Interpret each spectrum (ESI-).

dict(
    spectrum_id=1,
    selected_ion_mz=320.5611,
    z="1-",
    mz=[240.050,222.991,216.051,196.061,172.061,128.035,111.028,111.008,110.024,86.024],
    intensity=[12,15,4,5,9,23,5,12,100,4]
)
Small ions: 111.008 C5H3O3-, 110.024 C5H4NO2-. Elutes at 85 s. Energy setting: 35.

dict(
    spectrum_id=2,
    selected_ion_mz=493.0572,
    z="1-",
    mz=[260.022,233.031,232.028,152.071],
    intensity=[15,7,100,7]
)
Tentative formulas, best first: C17H21N2O11S2- 0.89. The first would be C17H22N2O11S2 as [M-H]-. Under C17H21N2O11S2-: fragments: 260.022 C9H10NO6S-, 232.028 C8H10NO5S-, 152.071 C8H10NO2-. Elutes at 100 s. Energy setting: 35.

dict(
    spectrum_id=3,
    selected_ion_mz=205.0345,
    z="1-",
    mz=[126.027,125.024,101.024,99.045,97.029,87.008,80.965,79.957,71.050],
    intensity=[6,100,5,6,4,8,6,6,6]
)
[M-H]- of C7H10O7; best candidate, uncertain: 2-methylcitrate, CC(C(=O)O)C(O)(CC(=O)O)C(=O)O. Likely class: Carboxylic acids and derivatives. (p = 0.69) The spectrum may be mixed. Elutes at 110 s. Energy setting: 35.
Fragment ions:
125.024: C6H5O3- (CH4O4 lost)
101.024: C4H5O3-
99.045: C5H7O2-
87.008: C3H3O3-
71.050: C4H7O-
Possible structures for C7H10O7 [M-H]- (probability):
2-methylcitrate, CC(C(=O)O)C(O)(CC(=O)O)C(=O)O: 69%
2-methylisocitrate, CC(O)(C(=O)O)C(CC(=O)O)C(=O)O: 4%
Homocitric acid, O=C(O)CCC(O)(CC(=O)O)C(=O)O: 4%
not listed: 23%

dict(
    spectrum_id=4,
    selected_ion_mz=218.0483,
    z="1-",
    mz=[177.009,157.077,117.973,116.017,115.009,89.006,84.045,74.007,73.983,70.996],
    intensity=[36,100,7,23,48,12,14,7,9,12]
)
C8H12NO4S-; most likely C8H13NO4S as [M-H]-. No structure assigned. Likely class: Carboxylic acids and derivatives. (p = 0.99). Elutes at 115 s. Energy setting: 35.
Fragment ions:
116.017: C4H6NOS-
89.006: C3H5OS-
84.045: C4H6NO-
74.007: C2H4NS-
70.996: C3H3S-
Possible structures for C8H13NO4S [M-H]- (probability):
N-acetylalliin, C=CCS(=O)CC(NC(C)=O)C(=O)O: 34%
not listed: 66%

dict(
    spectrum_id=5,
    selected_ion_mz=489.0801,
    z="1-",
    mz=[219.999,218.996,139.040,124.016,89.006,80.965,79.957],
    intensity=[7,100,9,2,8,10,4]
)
Tentative formulas, best first: C18H21N2O12S- 0.68. The first would be C18H22N2O12S as [M-H]-. Under C18H21N2O12S-: peaks explained: 218.996 C7H7O6S-, 139.040 C7H7O3-, 89.006 C3H5OS-, 80.965 HO3S-. Elutes at 132 s. Energy setting: 35.

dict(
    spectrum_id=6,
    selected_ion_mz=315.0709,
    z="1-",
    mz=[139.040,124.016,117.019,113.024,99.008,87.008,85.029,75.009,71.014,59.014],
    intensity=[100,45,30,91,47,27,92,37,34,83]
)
Tentatively COc1cccc(OC2OC(C(=O)O)C(O)C(O)C2O)c1O or a related isomer (C13H16O9, [M-H]-). Likely class: Organooxygen compounds. (p = 0.51). Elutes at 135 s. Energy setting: 35.
Fragment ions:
139.040: C7H7O3-
124.016: C6H4O3-•
117.019: C4H5O4-
113.024: C5H5O3-
99.008: C4H3O3-
87.008: C3H3O3-
85.029: C4H5O2-
75.009: C2H3O3-
71.014: C3H3O2-
59.014: C2H3O2-

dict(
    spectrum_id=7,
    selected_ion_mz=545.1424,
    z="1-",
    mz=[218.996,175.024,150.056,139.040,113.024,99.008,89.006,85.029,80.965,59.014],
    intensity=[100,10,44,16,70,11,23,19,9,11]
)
Tentative formulas, best first: C22H29N2O12S- 0.41. Small ions: 139.040 C7H7O3-, 113.024 C5H5O3-, 99.008 C4H3O3-, 85.029 C4H5O2-, 59.014 C2H3O2-. Elutes at 137 s. Energy setting: 35.

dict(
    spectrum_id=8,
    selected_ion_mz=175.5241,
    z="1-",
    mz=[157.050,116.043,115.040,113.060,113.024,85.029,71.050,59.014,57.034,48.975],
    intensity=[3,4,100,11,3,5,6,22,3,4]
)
No annotation. Elutes at 148 s. Energy setting: 35.

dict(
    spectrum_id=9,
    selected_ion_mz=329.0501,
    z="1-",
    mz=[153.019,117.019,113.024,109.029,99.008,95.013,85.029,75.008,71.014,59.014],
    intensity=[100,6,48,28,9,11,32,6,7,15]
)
Tentatively O=C(O)c1ccc(O)c(OC2OC(C(=O)O)C(O)C(O)C2O)c1 or a related isomer (C13H14O10, [M-H]-). Likely class: Organooxygen compounds. (p = 0.50). Elutes at 150 s. Energy setting: 35.
Fragment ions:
153.019: C7H5O4-
117.019: C4H5O4-
113.024: C5H5O3-
109.029: C6H5O2-
99.008: C4H3O3-
95.013: C5H3O2-
85.029: C4H5O2-
75.008: C2H3O3-
71.014: C3H3O2-
59.014: C2H3O2-

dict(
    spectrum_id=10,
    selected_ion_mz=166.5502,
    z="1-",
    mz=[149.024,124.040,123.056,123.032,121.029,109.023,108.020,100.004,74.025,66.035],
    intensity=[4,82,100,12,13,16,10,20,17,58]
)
Unknown. Elutes at 171 s. Energy setting: 35.

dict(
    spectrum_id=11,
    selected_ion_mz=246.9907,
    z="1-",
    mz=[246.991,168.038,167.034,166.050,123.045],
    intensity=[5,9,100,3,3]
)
Likely vanillic acid sulfateacid lactone, COc1cc(C(=O)O)ccc1OS(=O)(=O)O or a close isomer (C8H8O7S, [M-H]-). Likely class: Benzene and substituted derivatives. (p = 0.77). Elutes at 179 s. Energy setting: 35.
Fragment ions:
246.991: C8H7O7S- precursor
167.034: C8H7O4- (SO3 lost)
Possible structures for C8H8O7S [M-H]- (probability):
vanillic acid sulfateacid lactone, COc1cc(C(=O)O)ccc1OS(=O)(=O)O: 22%
4-methoxy-3-(sulfooxy)benzoic acid, COc1ccc(C(=O)O)cc1OS(=O)(=O)O: 10%
not listed: 68%

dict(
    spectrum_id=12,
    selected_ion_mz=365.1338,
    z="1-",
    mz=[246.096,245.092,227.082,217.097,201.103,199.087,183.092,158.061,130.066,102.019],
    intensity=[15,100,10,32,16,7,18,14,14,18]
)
Tentatively Tryptophan 2-C-mannoside, NC(Cc1c(C2OC(CO)C(O)C(O)C2O)[nH]c2ccccc12)C(=O)O or a related isomer (C17H22N2O7, [M-H]-). (p = 0.68). Elutes at 182 s. Energy setting: 35.
Fragment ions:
245.092: C13H13N2O3-
227.082: C13H11N2O2-
217.097: C12H13N2O2-
201.103: C12H13N2O-
199.087: C12H11N2O-
183.092: C12H11N2-
158.061: C10H8NO-
130.066: C9H8N-
102.019: C3H4NO3-
Possible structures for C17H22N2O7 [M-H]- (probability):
Tryptophan 2-C-mannoside, NC(Cc1c(C2OC(CO)C(O)C(O)C2O)[nH]c2ccccc12)C(=O)O: 39%
O=C(O)C1Cc2c([nH]c3ccccc23)C(C(O)C(O)C(O)C(O)CO)N1: 13%
not listed: 48%

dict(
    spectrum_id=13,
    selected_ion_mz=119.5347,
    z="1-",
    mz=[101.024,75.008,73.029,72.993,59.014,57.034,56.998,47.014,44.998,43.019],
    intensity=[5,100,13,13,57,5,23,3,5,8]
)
No confident match or formula. Elutes at 198 s. Energy setting: 35.

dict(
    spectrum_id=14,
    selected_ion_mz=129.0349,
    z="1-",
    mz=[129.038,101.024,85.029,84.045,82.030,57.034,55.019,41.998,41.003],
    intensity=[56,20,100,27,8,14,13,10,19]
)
Unassigned. Elutes at 199 s. Energy setting: 35.

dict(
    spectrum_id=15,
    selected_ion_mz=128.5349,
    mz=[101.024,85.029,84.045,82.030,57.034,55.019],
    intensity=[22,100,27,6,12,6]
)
Not annotated. Elutes at 207 s. Energy setting: 35.

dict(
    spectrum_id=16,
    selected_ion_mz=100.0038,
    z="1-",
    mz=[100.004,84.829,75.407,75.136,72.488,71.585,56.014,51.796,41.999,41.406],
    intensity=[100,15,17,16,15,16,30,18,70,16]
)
C3H2NO3-; most likely C3H3NO3 as [M-H]-. No structure assigned. Elutes at 234 s. Energy setting: 35.

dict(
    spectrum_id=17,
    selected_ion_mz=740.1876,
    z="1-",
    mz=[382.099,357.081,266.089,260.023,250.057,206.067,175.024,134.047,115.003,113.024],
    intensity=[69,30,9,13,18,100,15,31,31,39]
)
Tentative formulas, best first: C29H34N5O18- 0.09. Small ions: 134.047 C5H4N5-, 115.003 C4H3O4-, 113.024 C5H5O3-. Elutes at 251 s. Energy setting: 35.

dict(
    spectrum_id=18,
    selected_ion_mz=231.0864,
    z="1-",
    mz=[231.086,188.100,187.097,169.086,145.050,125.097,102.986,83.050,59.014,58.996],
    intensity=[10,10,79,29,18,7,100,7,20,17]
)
C10H15O6-; most likely C10H16O6 as [M-H]-. No structure assigned. (p = 0.98). Elutes at 254 s. Energy setting: 35.
Fragment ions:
231.086: C10H15O6- precursor
187.097: C9H15O4- (CO2 lost)
169.086: C9H13O3- (CH2O3 lost)
145.050: C6H9O4- (C4H6O2 lost)
125.097: C8H13O-
83.050: C5H7O-
59.014: C2H3O2-

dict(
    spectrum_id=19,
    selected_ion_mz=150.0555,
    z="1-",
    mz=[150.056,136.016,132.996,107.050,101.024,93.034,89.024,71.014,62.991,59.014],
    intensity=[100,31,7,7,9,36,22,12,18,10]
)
Tentative composition C8H8NO2-. Elutes at 258 s. Energy setting: 35.

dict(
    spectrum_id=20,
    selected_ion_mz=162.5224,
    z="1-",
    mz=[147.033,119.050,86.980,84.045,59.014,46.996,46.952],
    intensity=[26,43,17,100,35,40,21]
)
No annotation. Elutes at 291 s. Energy setting: 35.

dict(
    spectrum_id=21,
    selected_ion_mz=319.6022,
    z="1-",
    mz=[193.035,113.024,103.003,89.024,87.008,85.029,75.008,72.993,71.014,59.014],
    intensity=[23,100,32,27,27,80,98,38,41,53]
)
Small ions: 113.024 C5H5O3-, 103.003 C3H3O4-, 89.024 C3H5O3-, 87.008 C3H3O3-, 85.029 C4H5O2-, 75.008 C2H3O3-, 72.993 C2HO3-, 71.014 C3H3O2-, 59.014 C2H3O2-. Elutes at 294 s. Energy setting: 35.

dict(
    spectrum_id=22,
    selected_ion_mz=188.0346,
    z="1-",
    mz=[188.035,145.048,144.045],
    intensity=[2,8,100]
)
C10H6NO3-; most likely C10H7NO3 as [M-H]-. No structure assigned. (p = 0.99). Elutes at 299 s. Energy setting: 35.
Fragment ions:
188.035: C10H6NO3- precursor
144.045: C9H6NO- (CO2 lost)
Possible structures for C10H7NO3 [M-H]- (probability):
Kynurenic acid, O=C(O)c1cc(=O)c2ccccc2[nH]1: 36%
4-oxo-1H-quinoline-3-carboxylic acid, O=C(O)c1cnc2ccccc2c1O: 4%
not listed: 60%

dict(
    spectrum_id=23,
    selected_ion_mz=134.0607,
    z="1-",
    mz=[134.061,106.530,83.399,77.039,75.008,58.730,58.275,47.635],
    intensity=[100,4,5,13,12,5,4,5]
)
C8H8NO-; most likely C8H9NO as [M-H]-. No structure assigned. Elutes at 303 s. Energy setting: 35.

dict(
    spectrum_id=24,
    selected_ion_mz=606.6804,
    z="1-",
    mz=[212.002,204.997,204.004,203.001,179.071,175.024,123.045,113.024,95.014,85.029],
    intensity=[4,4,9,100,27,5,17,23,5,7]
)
Small ions: 123.045 C7H7O2-, 113.024 C5H5O3-, 85.029 C4H5O2-. Elutes at 340 s. Energy setting: 35.

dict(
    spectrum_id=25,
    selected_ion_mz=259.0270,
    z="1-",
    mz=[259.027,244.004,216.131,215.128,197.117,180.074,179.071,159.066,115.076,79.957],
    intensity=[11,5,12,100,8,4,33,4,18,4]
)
C10H11O6S-; most likely C10H12O6S as [M-H]-. No structure assigned. Some main peaks are unassigned, so the spectrum may be mixed. The spectrum may be mixed. Elutes at 354 s. Energy setting: 35.

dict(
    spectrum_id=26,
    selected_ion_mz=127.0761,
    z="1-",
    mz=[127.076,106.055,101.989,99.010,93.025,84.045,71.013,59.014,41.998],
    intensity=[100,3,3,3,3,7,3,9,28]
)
Ion formula C7H11O2-; adduct and structure open. Elutes at 356 s. Energy setting: 35.

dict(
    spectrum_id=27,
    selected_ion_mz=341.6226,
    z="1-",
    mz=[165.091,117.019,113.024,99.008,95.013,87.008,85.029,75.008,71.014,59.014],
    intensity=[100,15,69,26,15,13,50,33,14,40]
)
Small ions: 117.019 C4H5O4-, 113.024 C5H5O3-, 99.008 C4H3O3-, 95.013 C5H3O2-, 87.008 C3H3O3-, 85.029 C4H5O2-, 75.008 C2H3O3-, 71.014 C3H3O2-, 59.014 C2H3O2-. Elutes at 356 s. Energy setting: 35.

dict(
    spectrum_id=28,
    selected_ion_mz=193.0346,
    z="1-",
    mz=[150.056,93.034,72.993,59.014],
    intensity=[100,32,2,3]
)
C6H9O7-; most likely C6H10O7 as [M-H]-. No structure assigned. Some main peaks are unassigned, so the spectrum may be mixed. Elutes at 363 s. Energy setting: 35.

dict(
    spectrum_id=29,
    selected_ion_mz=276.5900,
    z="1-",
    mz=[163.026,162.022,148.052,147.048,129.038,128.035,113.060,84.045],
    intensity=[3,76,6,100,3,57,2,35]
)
No confident match or formula. Elutes at 395 s. Energy setting: 35.

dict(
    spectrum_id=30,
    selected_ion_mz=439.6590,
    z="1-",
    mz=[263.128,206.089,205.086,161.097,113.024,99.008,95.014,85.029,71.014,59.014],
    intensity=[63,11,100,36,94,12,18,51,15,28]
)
Small ions: 113.024 C5H5O3-, 99.008 C4H3O3-, 95.014 C5H3O2-, 85.029 C4H5O2-, 71.014 C3H3O2-, 59.014 C2H3O2-. Elutes at 404 s. Energy setting: 35.

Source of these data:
Instrument: Thermo Orbitrap Exploris 480
Study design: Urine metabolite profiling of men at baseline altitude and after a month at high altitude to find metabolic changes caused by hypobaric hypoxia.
Run type: pooled QC
Sample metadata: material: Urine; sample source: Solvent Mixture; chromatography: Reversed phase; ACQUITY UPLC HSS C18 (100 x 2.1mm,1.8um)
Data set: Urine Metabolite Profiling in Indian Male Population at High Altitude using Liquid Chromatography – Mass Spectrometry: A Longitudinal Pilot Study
